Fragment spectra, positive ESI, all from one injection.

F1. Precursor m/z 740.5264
MAJOR (20-100%): 120.967 / 164.009 / 184.074 [C5H15NO4P+] / 313.275 [C19H37O3+] / 577.513 / 599.504
MODERATE (5-20%): 91.055 [C7H7+] / 95.086 [C7H11+] / 109.102 [C8H13+] / 119.086 [C9H11+] / 133.102 [C10H13+] / 203.180 [C15H23+] / 239.239 [C16H31O+] / 330.280 [C22H36NO+] / 576.510 / 598.492 / 697.474
MINOR (0-5%): 93.071 [C7H9+] / 97.102 / 105.071 [C8H9+] / 107.086 / 121.102 [C9H13+] / 123.117 / 131.086 / 135.118 / 145.999 / 147.117 / 165.014 / 166.013 / 269.228 / 282.280 / 361.273 / 367.285 [C22H39O4+] / 575.506 / 597.487 / 696.470
What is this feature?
The ion is C41H75NO8P+. Class: Glycerophospholipids. Estimated probability 1.00. Retention 1161 s.

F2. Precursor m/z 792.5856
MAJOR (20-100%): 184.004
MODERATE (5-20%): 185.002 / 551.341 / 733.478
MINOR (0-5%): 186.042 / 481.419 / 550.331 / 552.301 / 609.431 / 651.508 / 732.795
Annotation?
Tentatively the lipid PC O-38:7 (C46H80NO7P, [M+H]+). The selected precursor is its M+2 isotope peak. Estimated probability 0.60. Retention 1164 s.

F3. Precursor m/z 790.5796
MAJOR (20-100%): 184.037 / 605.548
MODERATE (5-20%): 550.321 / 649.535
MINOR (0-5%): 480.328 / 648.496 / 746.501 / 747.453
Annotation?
Tentative composition C46H81NO7P+. A better scan would help confirm this. Retention 1165 s.

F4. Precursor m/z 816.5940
MAJOR (20-100%): 184.065 / 631.630
MODERATE (5-20%): 550.405 [C32H57NO4P+] / 675.626
MINOR (0-5%): 506.537 / 674.622 / 756.555 / 757.590 / 758.593 / 772.358
Best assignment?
Tentative composition C48H83NO7P+. A better scan would help confirm this. Estimated probability 0.75. Retention 1169 s.

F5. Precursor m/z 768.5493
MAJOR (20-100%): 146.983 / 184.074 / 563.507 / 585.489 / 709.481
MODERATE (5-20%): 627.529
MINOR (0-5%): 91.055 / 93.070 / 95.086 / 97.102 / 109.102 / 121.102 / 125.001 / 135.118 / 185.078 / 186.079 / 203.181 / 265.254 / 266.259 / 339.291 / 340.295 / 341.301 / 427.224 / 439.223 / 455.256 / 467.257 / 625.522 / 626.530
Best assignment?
Tentative composition C43H77NO8P+. The selected precursor is its M+2 isotope peak. Retention 1171 s.

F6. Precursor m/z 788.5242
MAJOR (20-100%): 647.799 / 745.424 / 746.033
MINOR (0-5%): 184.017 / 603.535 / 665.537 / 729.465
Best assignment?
Tentative composition C43H76NNaO8P+. A better scan would help confirm this. Some main peaks are unassigned, so the spectrum may be mixed. Retention 1172 s.

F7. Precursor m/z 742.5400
MAJOR (20-100%): 146.983 [C2H5NaO4P+] / 184.074 / 537.491 [C34H65O4+] / 559.473 [C34H64NaO4+ (loss of C5H14NO4P)] / 683.466 [C36H69NaO8P+ (loss of C3H9N)]
MODERATE (5-20%): 742.541 [C39H78NNaO8P+ (precursor)]
MINOR (0-5%): 95.086 / 109.102 / 147.003 / 225.223 / 239.239 / 427.224 / 441.241 / 558.514 / 601.520
Identity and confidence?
Likely the lipid PC 31:0 (C39H78NO8P, [M+Na]+). Estimated probability 0.82. Retention 1172 s.

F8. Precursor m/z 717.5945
MAJOR (20-100%): 184.039 [C4H11NO5P+] / 576.517
MODERATE (5-20%): 699.592
MINOR (0-5%): 575.526 / 593.578
Identity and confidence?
Tentatively the lipid PE-Cer 38:1;O2 (C40H81N2O6P, [M+H]+). A better scan would help confirm this. Estimated probability 0.67. Retention 1173 s.

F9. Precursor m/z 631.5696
MAJOR (20-100%): 95.086 [C7H11+] / 97.102 [C7H13+] / 109.102 [C8H13+] / 123.118 [C9H15+] / 341.307 [C21H41O3+] / 631.570 [C41H75O4+ (precursor)]
MODERATE (5-20%): 93.070 [C7H9+] / 97.065 [C6H9O+] / 107.086 [C8H11+] / 111.118 [C8H15+] / 119.086 [C9H11+] / 121.102 [C9H13+] / 133.102 [C10H13+] / 135.118 [C10H15+] / 137.133 [C10H17+] / 147.118 [C11H15+] / 151.149 [C11H19+] / 161.134 [C12H17+] / 175.149 [C13H19+] / 267.270 [C18H35O+] / 273.259 [C20H33+] / 395.318 [C24H43O4+]
MINOR (0-5%): 91.055 [C7H7+] / 105.070 [C8H9+] / 111.081 / 125.133 / 149.133 [C11H17+] / 165.165 / 177.165 / 191.181 [C14H23+] / 205.196 / 207.212 / 249.259 / 285.281 / 291.270 / 339.291
Annotation?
C41H75O4+; most likely C41H76O5 as [M+H-H2O]+. No structure assigned. Class: Glycerolipids. Estimated probability 0.91. Retention 1174 s.

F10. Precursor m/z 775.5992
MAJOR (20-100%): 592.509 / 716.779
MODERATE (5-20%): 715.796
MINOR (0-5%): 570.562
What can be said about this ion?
Tentative composition C42H84N2O8P+. Some main peaks are unassigned, so the spectrum may be mixed. Retention 1177 s.

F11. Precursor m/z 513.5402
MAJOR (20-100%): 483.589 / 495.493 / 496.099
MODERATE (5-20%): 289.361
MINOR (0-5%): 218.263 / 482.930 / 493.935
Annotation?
Reads as inorganic or metal-containing ion. A better scan would help confirm this. Estimated probability 0.78. Retention 1191 s.

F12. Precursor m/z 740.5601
MAJOR (20-100%): 146.983 [C2H5NaO4P+] / 535.512 [C35H67O3+] / 557.494 [C35H66NaO3+ (loss of C5H14NO4P)] / 681.488 [C37H71NaO7P+ (loss of C3H9N)]
MODERATE (5-20%): 740.561 [C40H80NNaO7P+ (precursor)]
MINOR (0-5%): 99.117 / 184.075 / 237.223
Which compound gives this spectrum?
Tentatively the lipid PC O-32:1 (C40H80NO7P, [M+Na]+). Estimated probability 0.55. Retention 1202 s.

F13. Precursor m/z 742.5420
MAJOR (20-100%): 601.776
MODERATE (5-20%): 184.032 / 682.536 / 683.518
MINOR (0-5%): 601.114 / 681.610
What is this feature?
Tentative composition C41H77NO8P+. A better scan would help confirm this. Some main peaks are unassigned, so the spectrum may be mixed. Retention 1206 s.

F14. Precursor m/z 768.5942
MAJOR (20-100%): 184.050 / 627.586 [C39H80O3P+ (loss of C5H3NO4)] / 708.573 [C42H79NO5P+ (loss of C2H4O2)] / 709.526
MODERATE (5-20%): 585.565 [C40H73O2+ (loss of C4H10NO5P)] / 626.616
MINOR (0-5%): 482.422 / 625.642 / 707.672 / 710.575
Identity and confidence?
Tentative composition C44H83NO7P+. A better scan would help confirm this. Estimated probability 0.69. Retention 1210 s.

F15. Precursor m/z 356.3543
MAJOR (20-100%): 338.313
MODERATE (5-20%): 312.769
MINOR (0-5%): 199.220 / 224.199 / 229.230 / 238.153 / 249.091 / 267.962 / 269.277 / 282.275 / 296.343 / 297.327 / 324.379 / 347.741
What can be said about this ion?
Tentative composition C22H46NO2+. Some main peaks are unassigned, so the spectrum may be mixed. Retention 1213 s.

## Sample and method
Source: Homo sapiens
Acquired on: LTQ Orbitrap Velos
Preparation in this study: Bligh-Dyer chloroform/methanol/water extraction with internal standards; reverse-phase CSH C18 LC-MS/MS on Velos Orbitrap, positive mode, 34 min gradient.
Strain: HEK293T
Treatment: viral protein NSP1 plasmid
Material: cells
Time: 48 h
Dataset: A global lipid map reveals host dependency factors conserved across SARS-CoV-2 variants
